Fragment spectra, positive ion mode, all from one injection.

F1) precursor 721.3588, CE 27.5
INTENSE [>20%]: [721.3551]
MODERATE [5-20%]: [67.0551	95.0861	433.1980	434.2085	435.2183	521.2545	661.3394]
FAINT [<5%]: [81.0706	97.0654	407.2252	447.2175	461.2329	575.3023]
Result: Neutral losses: C2H4O2 to 661.3394, C6H10O4 to 575.3023. Low-mass fragments fit 97.0654 C6H9O+, 95.0861 C7H11+. Formula: undetermined. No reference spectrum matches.

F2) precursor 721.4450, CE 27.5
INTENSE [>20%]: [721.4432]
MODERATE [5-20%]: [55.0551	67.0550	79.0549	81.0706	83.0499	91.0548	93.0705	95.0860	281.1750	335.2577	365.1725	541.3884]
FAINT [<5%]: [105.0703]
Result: Low-mass fragments fit 105.0703 C8H9+, 95.0860 C7H11+, 93.0705 C7H9+, 91.0548 C7H7+. Formula: undetermined. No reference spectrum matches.

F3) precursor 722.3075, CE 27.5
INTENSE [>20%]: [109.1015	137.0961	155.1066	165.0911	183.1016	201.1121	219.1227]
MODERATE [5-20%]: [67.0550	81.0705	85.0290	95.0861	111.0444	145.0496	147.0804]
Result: Formula candidates: C28H52NO20+ (92% of fragment height). Under C28H52NO20+: main product ions: 219.1227 C10H19O5+, 201.1121 C10H17O4+, 183.1016 C10H15O3+, 165.0911 C10H13O2+, 155.1066 C9H15O2+, 147.0804 C10H11O+, 145.0496 C6H9O4+, 137.0961 C9H13O+, 111.0444 C6H7O2+, 109.1015 C8H13+, 95.0861 C7H11+, 85.0290 C4H5O2+, 81.0705 C6H9+, 67.0550 C5H7+. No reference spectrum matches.

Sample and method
Organism listed for the study: Schisandra chinensis
MS platform: Q Exactive
Project: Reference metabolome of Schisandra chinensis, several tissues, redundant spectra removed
